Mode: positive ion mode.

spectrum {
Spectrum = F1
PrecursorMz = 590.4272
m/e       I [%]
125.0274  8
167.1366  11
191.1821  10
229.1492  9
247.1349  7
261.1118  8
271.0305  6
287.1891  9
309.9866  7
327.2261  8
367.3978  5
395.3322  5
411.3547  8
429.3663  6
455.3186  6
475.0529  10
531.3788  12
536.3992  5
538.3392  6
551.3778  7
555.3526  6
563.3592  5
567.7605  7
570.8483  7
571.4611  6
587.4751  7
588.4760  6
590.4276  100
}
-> Ion formula probably C31H60NO9+. The call may need more than this one scan. RT 453 s.

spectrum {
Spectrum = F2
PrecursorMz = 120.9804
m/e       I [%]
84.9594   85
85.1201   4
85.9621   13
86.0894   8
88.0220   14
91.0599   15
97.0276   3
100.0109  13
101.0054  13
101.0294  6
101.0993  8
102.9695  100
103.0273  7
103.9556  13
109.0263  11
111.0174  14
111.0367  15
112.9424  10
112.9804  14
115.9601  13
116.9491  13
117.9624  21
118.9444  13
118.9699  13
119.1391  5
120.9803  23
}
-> Reads as inorganic or metal-containing ion. A better scan would help confirm this. RT 600 s.

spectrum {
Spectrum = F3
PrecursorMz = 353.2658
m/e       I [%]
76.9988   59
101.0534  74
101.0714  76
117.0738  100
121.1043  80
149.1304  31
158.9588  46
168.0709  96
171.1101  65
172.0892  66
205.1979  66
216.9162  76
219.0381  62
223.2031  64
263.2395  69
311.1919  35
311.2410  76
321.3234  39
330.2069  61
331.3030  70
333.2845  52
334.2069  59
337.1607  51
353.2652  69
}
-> The ion is C19H38NaO4+. Another ion of the same compound would help confirm this. Much of the strong signal is not assigned to this ion. RT 450 s.

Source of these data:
Sample origin: Homo sapiens
Instrument: maXis
Material: skin swab, Armpit
Treatment: personal products resumed
Time: week 8
Clinical group: healthy
Method: C18 positive ESI, maXis Q-TOF
Project: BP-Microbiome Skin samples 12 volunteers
